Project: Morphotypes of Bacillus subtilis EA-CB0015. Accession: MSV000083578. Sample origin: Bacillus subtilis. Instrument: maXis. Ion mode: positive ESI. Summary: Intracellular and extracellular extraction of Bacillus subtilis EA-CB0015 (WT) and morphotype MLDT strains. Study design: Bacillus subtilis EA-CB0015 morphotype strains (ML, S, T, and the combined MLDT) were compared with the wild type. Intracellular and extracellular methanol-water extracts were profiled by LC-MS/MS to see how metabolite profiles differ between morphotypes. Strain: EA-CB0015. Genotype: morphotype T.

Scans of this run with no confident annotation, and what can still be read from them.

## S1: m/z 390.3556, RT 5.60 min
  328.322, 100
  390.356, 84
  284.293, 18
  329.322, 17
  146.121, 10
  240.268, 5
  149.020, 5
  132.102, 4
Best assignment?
Ion formula probably C22H48NO4+. This scan alone may not settle the call. Confidence 0.89.
Structure candidates for C22H47NO4 [M+H]+, most likely first: CCCCCCCCCCCCCCN(CCO)CCOCCOCCO (in silico) 10%; not listed 90%
Assigned peaks: m/z 390.356 C22H48NO4+ (precursor); m/z 328.322 C20H42NO2+ (loss of C2H6O2); m/z 284.293 C18H38NO+; m/z 240.268 C16H34N+; m/z 132.102 C6H14NO2+

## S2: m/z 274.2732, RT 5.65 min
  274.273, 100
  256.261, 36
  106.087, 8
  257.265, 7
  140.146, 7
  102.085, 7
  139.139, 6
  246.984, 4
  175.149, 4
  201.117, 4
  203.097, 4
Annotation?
Ion formula probably C16H36NO2+.

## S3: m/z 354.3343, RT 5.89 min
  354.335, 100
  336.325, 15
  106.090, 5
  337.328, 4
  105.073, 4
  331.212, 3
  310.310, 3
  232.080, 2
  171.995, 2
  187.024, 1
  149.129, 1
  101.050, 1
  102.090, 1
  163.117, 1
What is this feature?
Ion formula probably C22H44NO2+. This scan alone may not settle the call.

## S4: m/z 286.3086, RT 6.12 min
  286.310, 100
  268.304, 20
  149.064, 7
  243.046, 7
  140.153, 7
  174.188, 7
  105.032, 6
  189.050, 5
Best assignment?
Composition C18H40NO+; not identified further. This scan alone may not settle the call.

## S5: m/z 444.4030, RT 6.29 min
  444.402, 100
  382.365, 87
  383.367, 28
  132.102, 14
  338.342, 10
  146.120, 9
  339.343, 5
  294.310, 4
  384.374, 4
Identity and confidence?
Ion formula probably C26H54NO4+. This scan alone may not settle the call.

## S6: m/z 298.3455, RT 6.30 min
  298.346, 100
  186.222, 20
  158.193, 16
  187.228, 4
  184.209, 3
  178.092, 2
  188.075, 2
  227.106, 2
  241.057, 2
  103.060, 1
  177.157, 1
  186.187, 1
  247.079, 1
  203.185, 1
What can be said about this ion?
Ion formula probably C20H44N+. This scan alone may not settle the call.

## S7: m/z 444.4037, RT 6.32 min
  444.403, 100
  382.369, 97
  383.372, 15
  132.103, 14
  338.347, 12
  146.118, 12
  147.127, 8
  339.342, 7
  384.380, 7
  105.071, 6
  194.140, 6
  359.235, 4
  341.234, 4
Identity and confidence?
[M+H]+ of C26H53NO4; a weak lead is CCCCCCCCC=CCCCCCCCCN(CCOCCO)CCOCCO or something close to it. Class: Organonitrogen compounds. Confidence 0.62.
Structure candidates for C26H53NO4 [M+H]+, most likely first: CCCCCCCCC=CCCCCCCCCN(CCOCCO)CCOCCO 62%; CCCCCCCCC=CCCCCCCCCN(C(C)OCCO)C(C)OCCO 5%; not listed 33%
Assigned peaks: m/z 444.403 C26H54NO4+ (precursor); m/z 382.369 C24H48NO2+ (loss of C2H6O2); m/z 194.140 C8H20NO4+; m/z 146.118 C7H16NO2+; m/z 132.103 C6H14NO2+; m/z 105.071 C8H9+

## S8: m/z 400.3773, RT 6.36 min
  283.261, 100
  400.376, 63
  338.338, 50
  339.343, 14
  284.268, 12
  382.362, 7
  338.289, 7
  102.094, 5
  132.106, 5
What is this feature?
Composition C24H50NO3+; not identified further. This scan alone may not settle the call.

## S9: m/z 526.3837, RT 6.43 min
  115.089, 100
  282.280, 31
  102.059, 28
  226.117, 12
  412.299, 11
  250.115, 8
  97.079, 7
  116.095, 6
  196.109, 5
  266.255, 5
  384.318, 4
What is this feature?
Ion formula probably C28H52N3O6+. This scan alone may not settle the call. Much of the strong signal is not assigned to this ion.

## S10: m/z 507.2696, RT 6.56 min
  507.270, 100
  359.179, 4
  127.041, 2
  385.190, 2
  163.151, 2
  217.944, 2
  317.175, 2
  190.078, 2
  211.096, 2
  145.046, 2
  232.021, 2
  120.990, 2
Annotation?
Composition C29H40NaO6+; not identified further. This ion alone may not settle the call.

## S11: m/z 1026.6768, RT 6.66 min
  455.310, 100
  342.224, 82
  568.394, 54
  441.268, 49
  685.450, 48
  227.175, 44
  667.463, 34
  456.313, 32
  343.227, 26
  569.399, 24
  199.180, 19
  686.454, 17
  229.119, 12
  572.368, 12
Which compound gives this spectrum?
[M+H]+ of C51H91N7O14; a weak lead is CC(C)CCCCCCCC(O)CC(=O)NC(CCC(=O)O)C(=O)NC(CC(C)C)C(=O)NC(CC(C)C)C(=O)NC(C(=O)NC(CC(=O)O)C(=O)NC(CC(C)C)C(=O)NC(CC(C)C)C(=O)O)C(C)C or something close to it. Class: Carboxylic acids and derivatives. Confidence 0.51.
Structure candidates for C51H91N7O14 [M+H]+, most likely first: CC(C)CCCCCCCC(O)CC(=O)NC(CCC(=O)O)C(=O)NC(CC(C)C)C(=O)NC(CC(C)C)C(=O)NC(C(=O)NC(CC(=O)O)C(=O)NC(CC(C)C)C(=O)NC(CC(C)C)C(=O)O)C(C)C 31%; not listed 69%
Assigned peaks: m/z 227.175 C12H23N2O2+; m/z 199.180 C11H23N2O+

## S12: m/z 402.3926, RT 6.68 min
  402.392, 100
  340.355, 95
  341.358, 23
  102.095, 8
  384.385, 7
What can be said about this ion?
[M+H]+ of C24H51NO3; a weak lead is 2-[2-(2-hydroxyethoxy)ethyl-octadecylamino]ethanol, CCCCCCCCCCCCCCCCCCN(CCO)CCOCCO or something close to it. Class: Organonitrogen compounds. Confidence 0.70.
Structure candidates for C24H51NO3 [M+H]+, most likely first: 2-[2-(2-hydroxyethoxy)ethyl-octadecylamino]ethanol, CCCCCCCCCCCCCCCCCCN(CCO)CCOCCO 70%; not listed 30%
Assigned peaks: m/z 402.392 C24H52NO3+ (precursor); m/z 384.385 C24H50NO2+ (loss of H2O); m/z 340.355 C22H46NO+ (loss of C2H6O2)

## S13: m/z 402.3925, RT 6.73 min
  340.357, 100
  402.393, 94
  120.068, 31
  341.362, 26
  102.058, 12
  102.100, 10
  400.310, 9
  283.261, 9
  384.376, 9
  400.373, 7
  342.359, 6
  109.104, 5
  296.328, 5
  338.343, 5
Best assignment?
Ion formula probably C24H52NO3+. Confidence 0.58.
Assigned peaks: m/z 402.393 C24H52NO3+ (precursor); m/z 340.357 C22H46NO+ (loss of C2H6O2); m/z 338.343 C22H44NO+ (loss of C2H8O2)

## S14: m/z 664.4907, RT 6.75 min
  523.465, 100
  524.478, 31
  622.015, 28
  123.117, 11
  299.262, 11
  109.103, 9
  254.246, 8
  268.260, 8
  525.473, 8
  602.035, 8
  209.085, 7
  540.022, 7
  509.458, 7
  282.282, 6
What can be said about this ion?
C35H71NO8P+; most likely C35H70NO8P as [M+H]+. No structure assigned. Class: Glycerophospholipids. Confidence 0.96.
Assigned peaks: m/z 509.458 C32H61O4+; m/z 282.282 C18H36NO+; m/z 123.117 C9H15+

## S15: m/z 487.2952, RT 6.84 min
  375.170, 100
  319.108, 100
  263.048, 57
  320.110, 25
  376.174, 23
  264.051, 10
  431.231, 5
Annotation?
[M+H]+ of C29H43O4P; best candidate, uncertain: CC(C)(C)c1cc2c(c(C(C)(C)C)c1)OP(=O)(O)Oc1c(cc(C(C)(C)C)cc1C(C)(C)C)C2. Class: Organic phosphoric acids and derivatives. Confidence 0.58.
Structure candidates for C29H43O4P [M+H]+, most likely first: CC(C)(C)c1cc2c(c(C(C)(C)C)c1)OP(=O)(O)Oc1c(cc(C(C)(C)C)cc1C(C)(C)C)C2 58%; not listed 42%
Assigned peaks: m/z 375.170 C21H28O4P+; m/z 319.108 C17H20O4P+

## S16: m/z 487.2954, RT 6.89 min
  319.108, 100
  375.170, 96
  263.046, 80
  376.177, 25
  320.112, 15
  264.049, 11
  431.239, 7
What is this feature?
[M+H]+ of C29H43O4P; best candidate, uncertain: CC(C)(C)c1cc2c(c(C(C)(C)C)c1)OP(=O)(O)Oc1c(cc(C(C)(C)C)cc1C(C)(C)C)C2. Class: Organic phosphoric acids and derivatives. Confidence 0.52.
Structure candidates for C29H43O4P [M+H]+, most likely first: CC(C)(C)c1cc2c(c(C(C)(C)C)c1)OP(=O)(O)Oc1c(cc(C(C)(C)C)cc1C(C)(C)C)C2 52%; CC(C)(C)c1ccc2c(C(C)(C)C)c1Cc1c(C(C)(C)C)ccc(c1C(C)(C)C)OP(=O)(O)O2 4%; COP1(=O)Oc2c(cc(C(C)(C)C)cc2C(C)(C)C)-c2cc(C(C)(C)C)cc(C(C)(C)C)c2O1 4%; CC(C)(C)c1cc2c(c(C(C)(C)C)c1)Cc1c(cc(C(C)(C)C)cc1C(C)(C)C)OP(=O)(O)O2 4%; not listed 36%
Assigned peaks: m/z 431.239 C25H36O4P+ (loss of C4H8); m/z 375.170 C21H28O4P+; m/z 319.108 C17H20O4P+; m/z 263.046 C13H12O4P+

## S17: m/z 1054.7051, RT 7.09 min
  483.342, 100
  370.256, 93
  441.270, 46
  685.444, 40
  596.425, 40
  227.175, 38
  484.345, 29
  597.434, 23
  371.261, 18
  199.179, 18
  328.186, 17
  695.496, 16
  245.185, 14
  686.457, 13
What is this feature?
[M+H]+ of C53H95N7O14; a weak lead is CCC(C)CCCCCCCCC(O)CC(=O)NC(CCC(=O)O)C(=O)NC(CC(C)C)C(=O)NC(CC(C)C)C(=O)NC(C(=O)NC(CC(=O)O)C(=O)NC(CC(C)C)C(=O)NC(CC(C)C)C(=O)O)C(C)C or something close to it. Class: Carboxylic acids and derivatives. Confidence 0.52.
Structure candidates for C53H95N7O14 [M+H]+, most likely first: Gageostatin B, CCC(C)CC(C)CCCCCC(O)CC(=O)NC(CCC(=O)O)C(=O)NC(CC(C)C)C(=O)NC(CC(C)C)C(=O)NC(C(=O)NC(CC(=O)O)C(=O)NC(CC(C)C)C(=O)NC(CC(C)C)C(=O)O)C(C)C 10%; CCC(C)CCCCCCCCC(O)CC(=O)NC(CCC(=O)O)C(=O)NC(CC(C)C)C(=O)NC(CC(C)C)C(=O)NC(C(=O)NC(CC(=O)O)C(=O)NC(CC(C)C)C(=O)NC(CC(C)C)C(=O)O)C(C)C 9%; CC(C)CCCCCCCCCC(O)CC(=O)NC(CCC(=O)O)C(=O)NC(CC(C)C)C(=O)NC(CC(C)C)C(=O)NC(C(=O)NC(CC(=O)O)C(=O)NC(CC(C)C)C(=O)NC(CC(C)C)C(=O)O)C(C)C 8%; not listed 73%
Assigned peaks: m/z 227.175 C12H23N2O2+

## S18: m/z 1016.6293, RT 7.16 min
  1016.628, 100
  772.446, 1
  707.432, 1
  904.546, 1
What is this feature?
[M+Na]+ of C50H87N7O13; a weak lead is Lipopeptide NO, CC(C)CCCCCCC1CC(=O)NC(CCC(=O)O)C(=O)NC(CC(C)C)C(=O)NC(CC(C)C)C(=O)NC(C(C)C)C(=O)NC(CC(=O)O)C(=O)NC(CC(C)C)C(=O)NC(CC(C)C)C(=O)O1 or something close to it. Class: Peptidomimetics. This ion alone may not settle the call. Confidence 0.52.

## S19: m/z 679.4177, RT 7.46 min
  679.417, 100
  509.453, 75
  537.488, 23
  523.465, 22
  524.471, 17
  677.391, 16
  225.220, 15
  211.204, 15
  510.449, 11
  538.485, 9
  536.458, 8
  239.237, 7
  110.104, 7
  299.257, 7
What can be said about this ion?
Ion formula probably C39H60NaO8+. This ion alone may not settle the call. Much of the strong signal is not assigned to this ion.

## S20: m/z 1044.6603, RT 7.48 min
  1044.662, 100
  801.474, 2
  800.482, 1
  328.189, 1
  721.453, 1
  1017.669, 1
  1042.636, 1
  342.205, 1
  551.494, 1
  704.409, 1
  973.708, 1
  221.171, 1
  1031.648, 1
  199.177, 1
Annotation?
[M+Na]+ of C52H91N7O13; a weak lead is Surfactin B, CC(C)CCCCCCCCC1CC(=O)NC(CCC(=O)O)C(=O)NC(CC(C)C)C(=O)NC(CC(C)C)C(=O)NC(C(C)C)C(=O)NC(CC(=O)O)C(=O)NC(CC(C)C)C(=O)NC(CC(C)C)C(=O)O1 or something close to it. Class: Peptidomimetics. This scan alone may not settle the call. Confidence 0.53.
Structure candidates for C52H91N7O13 [M+Na]+, most likely first: Surfactin B, CC(C)CCCCCCCCC1CC(=O)NC(CCC(=O)O)C(=O)NC(CC(C)C)C(=O)NC(CC(C)C)C(=O)NC(C(C)C)C(=O)NC(CC(=O)O)C(=O)NC(CC(C)C)C(=O)NC(CC(C)C)C(=O)O1 53%; Surfactin, CCCCCCCCCCCC1CC(=O)NC(CCC(=O)O)C(=O)NC(CC(C)C)C(=O)NC(CC(C)C)C(=O)NC(C(C)C)C(=O)NC(CC(=O)O)C(=O)NC(CC(C)C)C(=O)NC(CC(C)C)C(=O)O1 10%; not listed 37%
Assigned peaks: m/z 1044.662 C52H91N7NaO13+ (precursor); m/z 221.171 C7H21N6O2+

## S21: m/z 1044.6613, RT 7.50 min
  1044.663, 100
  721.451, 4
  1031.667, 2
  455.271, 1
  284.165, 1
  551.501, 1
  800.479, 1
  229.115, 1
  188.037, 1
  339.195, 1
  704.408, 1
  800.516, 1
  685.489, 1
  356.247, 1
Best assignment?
[M+Na]+ of C52H91N7O13; a weak lead is Surfactin B, CC(C)CCCCCCCCC1CC(=O)NC(CCC(=O)O)C(=O)NC(CC(C)C)C(=O)NC(CC(C)C)C(=O)NC(C(C)C)C(=O)NC(CC(=O)O)C(=O)NC(CC(C)C)C(=O)NC(CC(C)C)C(=O)O1 or something close to it. Class: Peptidomimetics. This scan alone may not settle the call. Confidence 0.55.
Structure candidates for C52H91N7O13 [M+Na]+, most likely first: Surfactin B, CC(C)CCCCCCCCC1CC(=O)NC(CCC(=O)O)C(=O)NC(CC(C)C)C(=O)NC(CC(C)C)C(=O)NC(C(C)C)C(=O)NC(CC(=O)O)C(=O)NC(CC(C)C)C(=O)NC(CC(C)C)C(=O)O1 55%; Surfactin, CCCCCCCCCCCC1CC(=O)NC(CCC(=O)O)C(=O)NC(CC(C)C)C(=O)NC(CC(C)C)C(=O)NC(C(C)C)C(=O)NC(CC(=O)O)C(=O)NC(CC(C)C)C(=O)NC(CC(C)C)C(=O)O1 21%; not listed 24%

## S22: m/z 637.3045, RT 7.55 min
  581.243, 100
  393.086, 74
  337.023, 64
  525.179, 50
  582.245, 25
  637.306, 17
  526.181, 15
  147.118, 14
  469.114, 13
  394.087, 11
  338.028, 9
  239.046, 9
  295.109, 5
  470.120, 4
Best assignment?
Ion formula probably C33H51O8P2+. Confidence 0.58.
Structure candidates for C33H50O8P2 [M+H]+, most likely first: CC(C)(C)c1ccc(OP2(=O)OCC3(CO2)COP(=O)(Oc2ccc(C(C)(C)C)cc2C(C)(C)C)OC3)c(C(C)(C)C)c1 47%; not listed 53%
Assigned peaks: m/z 637.306 C33H51O8P2+ (precursor); m/z 581.243 C29H43O8P2+ (loss of C4H8); m/z 525.179 C25H35O8P2+; m/z 393.086 C15H23O8P2+; m/z 147.118 C11H15+

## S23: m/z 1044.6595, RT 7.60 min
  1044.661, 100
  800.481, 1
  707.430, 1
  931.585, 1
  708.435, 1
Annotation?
[M+Na]+ of C52H91N7O13; a weak lead is Surfactin B, CC(C)CCCCCCCCC1CC(=O)NC(CCC(=O)O)C(=O)NC(CC(C)C)C(=O)NC(CC(C)C)C(=O)NC(C(C)C)C(=O)NC(CC(=O)O)C(=O)NC(CC(C)C)C(=O)NC(CC(C)C)C(=O)O1 or something close to it. Class: Peptidomimetics. This scan alone may not settle the call. Confidence 0.54.
Structure candidates for C52H91N7O13 [M+Na]+, most likely first: Surfactin B, CC(C)CCCCCCCCC1CC(=O)NC(CCC(=O)O)C(=O)NC(CC(C)C)C(=O)NC(CC(C)C)C(=O)NC(C(C)C)C(=O)NC(CC(=O)O)C(=O)NC(CC(C)C)C(=O)NC(CC(C)C)C(=O)O1 54%; Surfactin, CCCCCCCCCCCC1CC(=O)NC(CCC(=O)O)C(=O)NC(CC(C)C)C(=O)NC(CC(C)C)C(=O)NC(C(C)C)C(=O)NC(CC(=O)O)C(=O)NC(CC(C)C)C(=O)NC(CC(C)C)C(=O)O1 6%; not listed 40%

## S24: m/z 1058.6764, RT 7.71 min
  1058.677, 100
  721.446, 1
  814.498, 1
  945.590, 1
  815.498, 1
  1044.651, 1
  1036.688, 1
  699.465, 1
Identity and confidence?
[M+Na]+ of C53H93N7O13; a weak lead is Surfactin C, CC(C)CCCCCCCCCC1CC(O)=NC(CCC(=O)O)C(O)=NC(CC(C)C)C(O)=NC(CC(C)C)C(O)=NC(C(C)C)C(O)=NC(CC(=O)O)C(O)=NC(CC(C)C)C(O)=NC(CC(C)C)C(=O)O1 or something close to it. Class: Peptidomimetics. This scan alone may not settle the call. Confidence 0.65.
Structure candidates for C53H93N7O13 [M+Na]+, most likely first: Surfactin C, CC(C)CCCCCCCCCC1CC(O)=NC(CCC(=O)O)C(O)=NC(CC(C)C)C(O)=NC(CC(C)C)C(O)=NC(C(C)C)C(O)=NC(CC(=O)O)C(O)=NC(CC(C)C)C(O)=NC(CC(C)C)C(=O)O1 65%; CC(C)CCCCCCCCCCC1OC(=O)C(CC(C)C)NC(=O)C(CC(C)C)NC(=O)C(CC(=O)O)NC(=O)C(C(C)C)NC(=O)C(CC(C)C)NC(=O)C(CC(C)C)NC(=O)C(CCC(=O)O)NC1=O 6%; not listed 29%
Assigned peaks: m/z 1058.677 C53H93N7NaO13+ (precursor); m/z 1044.651 C52H91N7NaO13+ (loss of CH2)

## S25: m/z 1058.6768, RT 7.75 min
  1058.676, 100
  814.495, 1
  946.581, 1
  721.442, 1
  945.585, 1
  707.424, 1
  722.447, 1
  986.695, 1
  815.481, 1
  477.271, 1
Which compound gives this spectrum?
Composition C53H93N7NaO13+; not identified further. Class: Peptidomimetics. This scan alone may not settle the call. Confidence 0.95.
Structure candidates for C53H93N7O13 [M+Na]+, most likely first: Surfactin C, CC(C)CCCCCCCCCC1CC(O)=NC(CCC(=O)O)C(O)=NC(CC(C)C)C(O)=NC(CC(C)C)C(O)=NC(C(C)C)C(O)=NC(CC(=O)O)C(O)=NC(CC(C)C)C(O)=NC(CC(C)C)C(=O)O1 14%; CCCCCCCCCCCCC1CC(=O)NC(CCC(=O)O)C(=O)NC(CC(C)C)C(=O)NC(CC(C)C)C(=O)NC(C(C)C)C(=O)NC(CC(=O)O)C(=O)NC(CC(C)C)C(=O)NC(CC(C)C)C(=O)O1 3%; Gageopeptin A, CCC(C)CC(C)CCCCCCCCC1CC(=O)NC(CCC(=O)O)C(=O)NC(C(C)C)C(=O)NC(CC(C)C)C(=O)NC(C)C(=O)NC(CC(=O)O)C(=O)NC(CC(C)C)C(=O)NC(CC(C)C)C(=O)O1 3%; Pumilacidin B, CC(C)CCCCCCCCCC1CC(=O)NC(CCC(=O)O)C(=O)NC(CC(C)C)C(=O)NC(CC(C)C)C(=O)NC(CC(C)C)C(=O)NC(CC(=O)O)C(=O)NC(CC(C)C)C(=O)NC(C(C)C)C(=O)O1 3%; not listed 77%

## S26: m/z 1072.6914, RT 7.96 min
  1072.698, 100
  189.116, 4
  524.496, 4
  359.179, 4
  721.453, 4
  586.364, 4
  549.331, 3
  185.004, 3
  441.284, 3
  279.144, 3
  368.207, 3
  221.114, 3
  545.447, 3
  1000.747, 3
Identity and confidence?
C54H95N7NaO13+; most likely C54H95N7O13 as [M+Na]+. No structure assigned. This scan alone may not settle the call. Confidence 0.74.

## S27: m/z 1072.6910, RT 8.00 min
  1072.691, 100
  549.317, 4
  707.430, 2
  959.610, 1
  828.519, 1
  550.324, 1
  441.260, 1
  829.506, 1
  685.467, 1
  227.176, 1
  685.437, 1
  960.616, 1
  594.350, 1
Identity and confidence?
Ion formula probably C54H95N7NaO13+. Confidence 0.50.

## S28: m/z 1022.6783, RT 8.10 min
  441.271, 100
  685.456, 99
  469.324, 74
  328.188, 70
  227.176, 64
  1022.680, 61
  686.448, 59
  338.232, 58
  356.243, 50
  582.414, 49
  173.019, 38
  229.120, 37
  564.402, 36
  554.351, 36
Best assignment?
[M+H]+ of C52H91N7O13; a weak lead is CC(C)CCCCCCCCCC1CC(=O)NC(CC(=O)O)C(=O)NC(CC(C)C)C(=O)NC(CC(C)C)C(=O)NC(C(C)C)C(=O)NC(C(C)C)C(=O)NC(CCC(=O)O)C(=O)NC(CC(C)C)C(=O)O1 or something close to it. Class: Peptidomimetics. This scan alone may not settle the call. Confidence 0.50.
Structure candidates for C52H91N7O13 [M+H]+, most likely first: Surfactin B, CC(C)CCCCCCCCC1CC(=O)NC(CCC(=O)O)C(=O)NC(CC(C)C)C(=O)NC(CC(C)C)C(=O)NC(C(C)C)C(=O)NC(CC(=O)O)C(=O)NC(CC(C)C)C(=O)NC(CC(C)C)C(=O)O1 18%; Surfactin, CCCCCCCCCCCC1CC(=O)NC(CCC(=O)O)C(=O)NC(CC(C)C)C(=O)NC(CC(C)C)C(=O)NC(C(C)C)C(=O)NC(CC(=O)O)C(=O)NC(CC(C)C)C(=O)NC(CC(C)C)C(=O)O1 14%; CCC(C)C1NC(=O)C(CC(C)C)NC(=O)C(CC(=O)O)NC(=O)C(C(C)C)NC(=O)C(CC(C)C)NC(=O)C(CC(C)C)NC(=O)C(CCC(=O)O)NC(=O)CC(CCCCCCCCC(C)C)OC1=O 9%; CCC(C)CCCCCCCC1CC(=O)NC(CCC(=O)O)C(=O)NC(CC(C)C)C(=O)NC(CC(C)C)C(=O)NC(C(C)C)C(=O)NC(CC(=O)O)C(=O)NC(CC(C)C)C(=O)NC(CC(C)C)C(=O)O1 4%; CC(C)CCCCCCCCCC1CC(=O)NC(CC(=O)O)C(=O)NC(CC(C)C)C(=O)NC(CC(C)C)C(=O)NC(C(C)C)C(=O)NC(C(C)C)C(=O)NC(CCC(=O)O)C(=O)NC(CC(C)C)C(=O)O1 3%; not listed 52%
Assigned peaks: m/z 1022.680 C52H92N7O13+ (precursor); m/z 227.176 C12H23N2O2+

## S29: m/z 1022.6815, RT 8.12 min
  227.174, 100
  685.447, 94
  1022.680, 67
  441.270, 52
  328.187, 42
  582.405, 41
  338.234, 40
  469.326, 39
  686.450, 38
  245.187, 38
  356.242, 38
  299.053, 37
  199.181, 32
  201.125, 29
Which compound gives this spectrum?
C52H92N7O13+; most likely C52H91N7O13 as [M+H]+. No structure assigned. Class: Peptidomimetics. Confidence 0.88.
Structure candidates for C52H91N7O13 [M+H]+, most likely first: CCC(C)C1NC(=O)C(CC(C)C)NC(=O)C(CC(=O)O)NC(=O)C(C(C)C)NC(=O)C(CC(C)C)NC(=O)C(CC(C)C)NC(=O)C(CCC(=O)O)NC(=O)CC(CCCCCCCCC(C)C)OC1=O 8%; Surfactin B, CC(C)CCCCCCCCC1CC(=O)NC(CCC(=O)O)C(=O)NC(CC(C)C)C(=O)NC(CC(C)C)C(=O)NC(C(C)C)C(=O)NC(CC(=O)O)C(=O)NC(CC(C)C)C(=O)NC(CC(C)C)C(=O)O1 7%; Surfactin, CCCCCCCCCCCC1CC(=O)NC(CCC(=O)O)C(=O)NC(CC(C)C)C(=O)NC(CC(C)C)C(=O)NC(C(C)C)C(=O)NC(CC(=O)O)C(=O)NC(CC(C)C)C(=O)NC(CC(C)C)C(=O)O1 4%; not listed 81%
Assigned peaks: m/z 1022.680 C52H92N7O13+ (precursor); m/z 245.187 C12H25N2O3+; m/z 201.125 C9H17N2O3+; m/z 199.181 C11H23N2O+
